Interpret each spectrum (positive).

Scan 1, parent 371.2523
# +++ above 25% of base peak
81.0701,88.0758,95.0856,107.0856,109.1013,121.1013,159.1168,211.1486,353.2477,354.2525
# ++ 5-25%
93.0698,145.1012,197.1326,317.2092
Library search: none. No confident formula. Low-mass fragments fit 159.1168 C12H15+, 145.1012 C11H13+, 109.1013 C8H13+, 107.0856 C8H11+, 95.0856 C7H11+, 93.0698 C7H9+, 88.0758 C4H10NO+, 81.0701 C6H9+. Retention time: 3.2 min.

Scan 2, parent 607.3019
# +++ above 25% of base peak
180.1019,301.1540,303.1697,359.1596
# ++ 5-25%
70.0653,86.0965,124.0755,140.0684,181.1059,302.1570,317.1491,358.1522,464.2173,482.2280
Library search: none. No confident formula. Low-mass fragments fit 86.0965 C5H12N+, 70.0653 C4H8N+. Retention time: 3.4 min.

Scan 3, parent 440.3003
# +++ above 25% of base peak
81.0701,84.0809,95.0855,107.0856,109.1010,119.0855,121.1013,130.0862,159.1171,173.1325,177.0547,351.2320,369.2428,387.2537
Ion formula probably C24H42NO6+. Class: Steroids and steroid derivatives. This scan alone may not settle the call. Estimated probability 0.88. Retention time: 3.4 min.
Fragment ions: 81.0701: C6H9+; 95.0855: C7H11+; 107.0856: C8H11+; 109.1010: C8H13+; 119.0855: C9H11+; 159.1171: C12H15+; 173.1325: C13H17+; 177.0547: C10H9O3+; 351.2320: C24H31O2+ loss of H11NO4; 369.2428: C24H33O3+ loss of H9NO3; 387.2537: C24H35O4+ loss of 2 H2O + NH3

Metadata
Species: Mus musculus
Instrument: Q Exactive
Study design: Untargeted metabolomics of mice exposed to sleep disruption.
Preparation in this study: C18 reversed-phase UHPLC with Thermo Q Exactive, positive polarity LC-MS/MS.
This injection: treatment: sleep disruption (group not specified); strain: C57BL/6N; method: C18 reversed-phase UHPLC, positive mode, Q Exactive
Dataset: ONR MouseStudy
Keywords: Sleep disruption
